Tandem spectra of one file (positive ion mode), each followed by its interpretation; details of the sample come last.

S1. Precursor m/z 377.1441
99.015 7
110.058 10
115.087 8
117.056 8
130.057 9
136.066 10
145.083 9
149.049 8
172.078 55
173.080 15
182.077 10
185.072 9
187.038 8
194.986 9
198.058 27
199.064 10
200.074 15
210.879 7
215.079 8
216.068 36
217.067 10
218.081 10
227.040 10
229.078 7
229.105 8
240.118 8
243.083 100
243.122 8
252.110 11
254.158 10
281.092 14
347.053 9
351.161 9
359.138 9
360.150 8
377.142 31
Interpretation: Ion formula probably C17H21N4O6+. A better scan would help confirm this. It comes off at 180 s.

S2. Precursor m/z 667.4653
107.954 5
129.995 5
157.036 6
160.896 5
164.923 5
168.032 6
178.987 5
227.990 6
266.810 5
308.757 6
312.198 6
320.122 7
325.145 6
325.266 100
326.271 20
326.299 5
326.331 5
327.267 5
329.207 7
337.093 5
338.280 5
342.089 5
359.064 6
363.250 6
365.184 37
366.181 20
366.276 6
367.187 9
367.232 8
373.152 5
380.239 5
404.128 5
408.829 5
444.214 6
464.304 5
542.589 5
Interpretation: Candidate ion formulas, none certain: C33H68N2O9P+ (score 0.09, explains 89%). It comes off at 452 s.

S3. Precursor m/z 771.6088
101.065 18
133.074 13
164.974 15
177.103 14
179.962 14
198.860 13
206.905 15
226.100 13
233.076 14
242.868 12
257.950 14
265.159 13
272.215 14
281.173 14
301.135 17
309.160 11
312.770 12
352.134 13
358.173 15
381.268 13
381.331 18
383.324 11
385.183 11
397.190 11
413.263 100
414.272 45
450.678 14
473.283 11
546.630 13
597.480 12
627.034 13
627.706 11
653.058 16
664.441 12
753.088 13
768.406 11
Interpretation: A weak lead: HexCer 37:3;O3, C43H79NO9, [M+NH4]+. It comes off at 544 s.

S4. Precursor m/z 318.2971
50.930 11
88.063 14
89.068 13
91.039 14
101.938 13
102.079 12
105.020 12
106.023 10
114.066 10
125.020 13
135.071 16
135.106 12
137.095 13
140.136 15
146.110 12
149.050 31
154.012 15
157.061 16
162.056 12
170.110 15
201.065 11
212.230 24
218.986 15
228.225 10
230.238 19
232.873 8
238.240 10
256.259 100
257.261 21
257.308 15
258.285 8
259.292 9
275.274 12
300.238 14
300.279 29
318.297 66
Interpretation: Fragments with one fitting formula: 114.066 C4H8N3O+, 91.039 C3H7O3+. It comes off at 300 s.

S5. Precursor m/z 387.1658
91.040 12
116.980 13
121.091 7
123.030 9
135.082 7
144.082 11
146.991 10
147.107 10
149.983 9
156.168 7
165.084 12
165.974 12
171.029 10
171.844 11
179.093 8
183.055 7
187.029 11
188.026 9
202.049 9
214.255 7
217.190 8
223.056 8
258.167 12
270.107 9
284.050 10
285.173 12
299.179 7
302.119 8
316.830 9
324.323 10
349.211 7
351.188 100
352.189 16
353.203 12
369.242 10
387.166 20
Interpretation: Losses from the precursor: HCl to 351.188. Fragments with one fitting formula: 171.029 C7H7O5+, 91.040 C3H7O3+. It comes off at 449 s.

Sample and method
Organism listed for the study: Porites
Acquired on: maXis
This injection: method: maXis QTOF
Study: Coral Interface Metabolomics
